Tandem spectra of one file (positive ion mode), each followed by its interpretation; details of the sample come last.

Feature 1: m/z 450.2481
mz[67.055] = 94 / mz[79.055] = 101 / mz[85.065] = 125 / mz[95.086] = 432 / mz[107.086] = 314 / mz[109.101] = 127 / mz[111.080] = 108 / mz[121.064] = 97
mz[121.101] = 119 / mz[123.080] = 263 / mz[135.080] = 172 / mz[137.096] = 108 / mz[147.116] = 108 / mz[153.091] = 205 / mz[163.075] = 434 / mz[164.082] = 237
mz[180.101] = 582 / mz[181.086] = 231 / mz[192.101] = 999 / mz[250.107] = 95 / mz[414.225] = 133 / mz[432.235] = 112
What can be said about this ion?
Fragments with one fitting formula: 121.101 C9H13+, 109.101 C8H13+, 107.086 C8H11+, 95.086 C7H11+, 85.065 C5H9O+, 79.055 C6H7+, 67.055 C5H7+. RT 722 s.

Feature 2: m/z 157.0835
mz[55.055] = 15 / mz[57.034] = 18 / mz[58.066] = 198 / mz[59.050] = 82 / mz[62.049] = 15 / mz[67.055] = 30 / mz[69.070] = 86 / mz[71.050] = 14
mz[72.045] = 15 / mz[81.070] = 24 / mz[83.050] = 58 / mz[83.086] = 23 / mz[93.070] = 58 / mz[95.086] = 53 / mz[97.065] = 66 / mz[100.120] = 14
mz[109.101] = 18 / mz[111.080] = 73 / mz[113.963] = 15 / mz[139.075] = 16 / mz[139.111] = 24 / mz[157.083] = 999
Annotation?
Ion formula probably C6H14NaO3+. The call may need more than this one scan. RT 736 s.

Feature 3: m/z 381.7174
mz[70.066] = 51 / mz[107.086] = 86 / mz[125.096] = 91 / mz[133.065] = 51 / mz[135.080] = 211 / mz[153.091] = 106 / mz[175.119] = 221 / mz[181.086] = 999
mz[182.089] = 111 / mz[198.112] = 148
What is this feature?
Fragments with one fitting formula: 107.086 C8H11+, 70.066 C4H8N+. RT 702 s.

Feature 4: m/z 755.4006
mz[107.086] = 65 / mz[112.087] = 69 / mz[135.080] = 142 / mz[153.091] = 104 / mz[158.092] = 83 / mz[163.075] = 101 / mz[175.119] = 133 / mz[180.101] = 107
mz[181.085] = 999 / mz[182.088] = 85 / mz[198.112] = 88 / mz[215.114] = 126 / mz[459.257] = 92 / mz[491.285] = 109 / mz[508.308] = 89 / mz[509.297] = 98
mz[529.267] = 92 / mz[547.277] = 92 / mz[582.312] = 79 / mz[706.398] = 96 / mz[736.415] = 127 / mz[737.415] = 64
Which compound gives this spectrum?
Fragments with one fitting formula: 112.087 C5H10N3+, 107.086 C8H11+. RT 744 s.

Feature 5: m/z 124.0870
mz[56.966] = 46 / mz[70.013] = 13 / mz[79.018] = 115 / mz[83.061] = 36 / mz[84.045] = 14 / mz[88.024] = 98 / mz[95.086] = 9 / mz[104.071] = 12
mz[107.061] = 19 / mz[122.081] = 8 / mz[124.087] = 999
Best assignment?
Composition C6H10N3+; not identified further. Possibly formed in the source. RT 724 s.

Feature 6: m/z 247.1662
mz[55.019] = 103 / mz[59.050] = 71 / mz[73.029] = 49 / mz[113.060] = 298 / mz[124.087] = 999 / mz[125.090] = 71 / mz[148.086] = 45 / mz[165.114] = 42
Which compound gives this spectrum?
Ion formula probably C12H19N6+. The call may need more than this one scan. (p = 0.80). RT 756 s.
Peaks:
124.087 C6H10N3+ (C6H9N3 lost)
165.114 C8H13N4+ (C4H6N2 lost)

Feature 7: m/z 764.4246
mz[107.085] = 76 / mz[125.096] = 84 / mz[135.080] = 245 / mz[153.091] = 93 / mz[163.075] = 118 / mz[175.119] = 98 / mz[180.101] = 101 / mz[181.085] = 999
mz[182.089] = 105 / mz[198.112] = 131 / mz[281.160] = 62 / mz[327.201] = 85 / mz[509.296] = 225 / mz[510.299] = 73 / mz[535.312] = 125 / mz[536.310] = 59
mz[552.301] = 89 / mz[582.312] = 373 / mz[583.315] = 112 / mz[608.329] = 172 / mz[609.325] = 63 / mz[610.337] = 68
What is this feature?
Fragments with one fitting formula: 107.085 C8H11+. RT 715 s.

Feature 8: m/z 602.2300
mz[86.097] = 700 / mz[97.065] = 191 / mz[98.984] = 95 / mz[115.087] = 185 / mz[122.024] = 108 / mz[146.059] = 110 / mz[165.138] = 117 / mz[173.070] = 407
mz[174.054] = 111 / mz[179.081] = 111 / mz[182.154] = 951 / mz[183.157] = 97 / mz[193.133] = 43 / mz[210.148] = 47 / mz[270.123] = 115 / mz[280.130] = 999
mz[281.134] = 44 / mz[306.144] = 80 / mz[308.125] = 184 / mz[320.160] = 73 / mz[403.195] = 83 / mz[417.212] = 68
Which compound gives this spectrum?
Fragments with one fitting formula: 115.087 C5H11N2O+, 97.065 C6H9O+, 86.097 C5H12N+. RT 747 s.

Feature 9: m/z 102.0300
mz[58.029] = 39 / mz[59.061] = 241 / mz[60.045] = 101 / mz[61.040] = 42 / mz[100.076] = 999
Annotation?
No annotation. RT 759 s.

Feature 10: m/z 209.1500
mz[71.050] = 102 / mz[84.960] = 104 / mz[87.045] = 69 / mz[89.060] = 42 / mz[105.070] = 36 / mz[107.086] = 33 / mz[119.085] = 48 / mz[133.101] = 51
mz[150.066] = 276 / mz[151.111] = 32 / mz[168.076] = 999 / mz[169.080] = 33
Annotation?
Fragments with one fitting formula: 87.045 C4H7O2+, 71.050 C4H7O+. RT 754 s.

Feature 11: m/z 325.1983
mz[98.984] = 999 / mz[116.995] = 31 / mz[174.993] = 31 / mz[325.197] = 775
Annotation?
C16H30NaO5+; most likely C16H30O5 as [M+Na]+. No structure assigned. This ion alone may not settle the call. (p = 0.71). RT 752 s.

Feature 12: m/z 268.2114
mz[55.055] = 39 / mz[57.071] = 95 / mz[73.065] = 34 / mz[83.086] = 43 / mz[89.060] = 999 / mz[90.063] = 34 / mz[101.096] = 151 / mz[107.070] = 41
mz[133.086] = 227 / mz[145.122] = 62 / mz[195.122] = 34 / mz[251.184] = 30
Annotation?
Likely Tetraethyleneglycol monobutyl ether, CCCCOCCOCCOCCOCCO (C12H26O5, [M+NH4]+). (p = 0.89). RT 696 s.
Candidates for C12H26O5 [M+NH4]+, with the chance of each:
Tetraethyleneglycol monobutyl ether, CCCCOCCOCCOCCOCCO: 0.89
not listed: 0.11
Peaks:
57.071 C4H9+ from *CCCC
83.086 C6H11+ (C6H19NO5 lost)
89.060 C4H9O2+ from *CCOCCO
101.096 C6H13O+ from *CCOCCCC
107.070 C4H11O3+ from *OCCOCCO
133.086 C6H13O3+ from *CCOCCOCCO
145.122 C8H17O2+ from *CCOCCOCCCC

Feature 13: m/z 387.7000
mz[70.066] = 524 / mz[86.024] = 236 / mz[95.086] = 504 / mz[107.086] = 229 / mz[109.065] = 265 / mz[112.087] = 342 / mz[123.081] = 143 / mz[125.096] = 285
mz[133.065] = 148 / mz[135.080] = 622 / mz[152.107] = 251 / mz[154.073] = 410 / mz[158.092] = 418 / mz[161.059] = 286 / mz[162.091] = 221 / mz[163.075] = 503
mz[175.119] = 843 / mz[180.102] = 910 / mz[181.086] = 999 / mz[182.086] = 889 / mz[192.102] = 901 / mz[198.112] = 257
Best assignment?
Fragments with one fitting formula: 125.096 C8H13O+, 123.081 C8H11O+, 112.087 C5H10N3+, 109.065 C7H9O+, 107.086 C8H11+, 95.086 C7H11+, 86.024 C3H4NO2+, 70.066 C4H8N+. RT 695 s.

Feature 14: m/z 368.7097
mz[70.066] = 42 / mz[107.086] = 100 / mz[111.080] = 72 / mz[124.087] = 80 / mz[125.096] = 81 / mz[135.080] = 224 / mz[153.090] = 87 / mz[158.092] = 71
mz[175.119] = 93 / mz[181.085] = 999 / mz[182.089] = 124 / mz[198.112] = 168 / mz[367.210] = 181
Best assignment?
Fragments with one fitting formula: 158.092 C6H12N3O2+, 124.087 C6H10N3+, 107.086 C8H11+. RT 755 s.

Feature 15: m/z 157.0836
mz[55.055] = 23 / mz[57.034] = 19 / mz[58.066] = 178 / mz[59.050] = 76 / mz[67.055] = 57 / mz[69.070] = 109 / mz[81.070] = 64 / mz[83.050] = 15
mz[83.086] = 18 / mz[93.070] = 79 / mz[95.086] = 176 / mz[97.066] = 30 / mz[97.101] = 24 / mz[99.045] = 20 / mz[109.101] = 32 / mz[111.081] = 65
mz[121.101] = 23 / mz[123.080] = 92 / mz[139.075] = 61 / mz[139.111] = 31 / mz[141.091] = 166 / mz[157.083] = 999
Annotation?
Ion formula probably C6H14NaO3+. The call may need more than this one scan. RT 708 s.

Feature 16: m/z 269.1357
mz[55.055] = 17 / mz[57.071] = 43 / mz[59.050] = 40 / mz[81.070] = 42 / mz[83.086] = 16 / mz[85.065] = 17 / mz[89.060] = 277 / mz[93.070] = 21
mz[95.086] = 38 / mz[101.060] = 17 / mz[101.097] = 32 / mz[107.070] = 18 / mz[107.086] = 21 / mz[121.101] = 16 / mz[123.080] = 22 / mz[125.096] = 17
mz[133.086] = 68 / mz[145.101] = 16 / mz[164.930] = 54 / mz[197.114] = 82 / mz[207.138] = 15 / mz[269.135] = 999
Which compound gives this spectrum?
Ion formula probably C12H22NaO5+. The call may need more than this one scan. (p = 0.61). RT 758 s.
Peaks:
55.055 C4H7+
57.071 C4H9+
59.050 C3H7O+
81.070 C6H9+ (C6H13NaO5 lost)
83.086 C6H11+ (C6H11NaO5 lost)
85.065 C5H9O+ (C7H13NaO4 lost)
89.060 C4H9O2+ (C8H13NaO3 lost)
93.070 C7H9+ (C5H13NaO5 lost)
95.086 C7H11+ (C5H11NaO5 lost)
101.060 C5H9O2+ (C7H13NaO3 lost)
101.097 C6H13O+ (C6H9NaO4 lost)
107.070 C4H11O3+ (C8H11NaO2 lost)
107.086 C8H11+ (C4H11NaO5 lost)
121.101 C9H13+ (C3H9NaO5 lost)
123.080 C8H11O+ (C4H11NaO4 lost)
125.096 C8H13O+ (C4H9NaO4 lost)
133.086 C6H13O3+ (C6H9NaO2 lost)
145.101 C11H13+ (CH9NaO5 lost)
269.135 C12H22NaO5+ (precursor)

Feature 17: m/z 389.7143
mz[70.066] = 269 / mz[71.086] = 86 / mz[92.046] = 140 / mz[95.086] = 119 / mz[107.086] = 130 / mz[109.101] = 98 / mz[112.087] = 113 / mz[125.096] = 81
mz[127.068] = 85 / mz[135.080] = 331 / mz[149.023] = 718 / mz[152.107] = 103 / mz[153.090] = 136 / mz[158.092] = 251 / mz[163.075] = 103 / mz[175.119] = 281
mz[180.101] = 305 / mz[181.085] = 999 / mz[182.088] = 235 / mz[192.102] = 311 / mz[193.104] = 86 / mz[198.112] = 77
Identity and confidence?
Fragments with one fitting formula: 158.092 C6H12N3O2+, 112.087 C5H10N3+, 109.101 C8H13+, 107.086 C8H11+, 95.086 C7H11+, 71.086 C5H11+, 70.066 C4H8N+. RT 694 s.

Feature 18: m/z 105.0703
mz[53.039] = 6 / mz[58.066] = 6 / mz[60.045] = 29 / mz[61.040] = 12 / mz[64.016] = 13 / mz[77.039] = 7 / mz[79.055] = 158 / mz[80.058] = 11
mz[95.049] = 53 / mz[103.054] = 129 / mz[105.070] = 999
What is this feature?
Ion formula probably C8H9+. RT 731 s.

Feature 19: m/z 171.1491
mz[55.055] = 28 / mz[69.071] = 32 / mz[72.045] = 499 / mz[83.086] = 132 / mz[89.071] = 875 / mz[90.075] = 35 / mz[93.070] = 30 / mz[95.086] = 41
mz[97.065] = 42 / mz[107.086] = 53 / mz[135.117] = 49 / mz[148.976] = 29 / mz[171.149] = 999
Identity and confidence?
[M+H]+ of C9H18N2O; best candidate, uncertain: 3-Cyclohexyl-1,1-dimethylurea, CN(C)C(=O)NC1CCCCC1. (p = 0.65). RT 716 s.
Candidates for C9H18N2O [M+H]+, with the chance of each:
3-Cyclohexyl-1,1-dimethylurea, CN(C)C(=O)NC1CCCCC1: 0.65
not listed: 0.35
Peaks:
72.045 C3H6NO+ (C6H13N lost)
83.086 C6H11+ (C3H8N2O lost)
89.071 C3H9N2O+ (C6H10 lost)
95.086 C7H11+ (C2H8N2O lost)
97.065 C6H9O+ (C3H10N2 lost)
107.086 C8H11+ (CH8N2O lost)
171.149 C9H19N2O+ (precursor)

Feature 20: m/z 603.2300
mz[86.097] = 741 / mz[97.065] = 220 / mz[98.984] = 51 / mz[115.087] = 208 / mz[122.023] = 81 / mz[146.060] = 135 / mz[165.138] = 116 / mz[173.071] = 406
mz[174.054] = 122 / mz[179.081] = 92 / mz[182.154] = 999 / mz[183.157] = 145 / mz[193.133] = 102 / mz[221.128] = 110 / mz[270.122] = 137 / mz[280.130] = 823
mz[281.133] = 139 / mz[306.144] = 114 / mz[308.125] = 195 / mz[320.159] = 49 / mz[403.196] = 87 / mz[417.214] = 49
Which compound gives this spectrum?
Fragments with one fitting formula: 115.087 C5H11N2O+, 97.065 C6H9O+, 86.097 C5H12N+. RT 747 s.

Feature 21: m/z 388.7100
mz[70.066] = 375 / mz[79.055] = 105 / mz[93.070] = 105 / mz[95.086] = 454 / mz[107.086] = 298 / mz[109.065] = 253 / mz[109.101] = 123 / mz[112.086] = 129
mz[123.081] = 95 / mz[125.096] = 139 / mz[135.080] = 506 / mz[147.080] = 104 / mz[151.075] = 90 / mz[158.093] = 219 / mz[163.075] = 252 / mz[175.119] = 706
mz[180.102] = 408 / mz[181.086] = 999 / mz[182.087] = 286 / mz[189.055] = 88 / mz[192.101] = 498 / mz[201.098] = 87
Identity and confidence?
Fragments with one fitting formula: 158.093 C6H12N3O2+, 123.081 C8H11O+, 109.101 C8H13+, 107.086 C8H11+, 95.086 C7H11+, 93.070 C7H9+, 79.055 C6H7+, 70.066 C4H8N+. RT 694 s.

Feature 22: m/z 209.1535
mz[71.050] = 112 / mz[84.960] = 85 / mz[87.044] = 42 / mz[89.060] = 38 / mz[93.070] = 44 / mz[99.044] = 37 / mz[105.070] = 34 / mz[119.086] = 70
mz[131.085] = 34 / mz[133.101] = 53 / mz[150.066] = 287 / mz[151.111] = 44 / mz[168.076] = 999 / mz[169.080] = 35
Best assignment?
Ion formula probably C13H21O2+. The call may need more than this one scan. Some main peaks are unassigned, so the spectrum may be mixed. RT 753 s.

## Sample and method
Acquired on: Q Exactive
Preparation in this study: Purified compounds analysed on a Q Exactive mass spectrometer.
Sample: run type: standard; method: Q Exactive
Dataset: Theonella swinhoei standards
MassIVE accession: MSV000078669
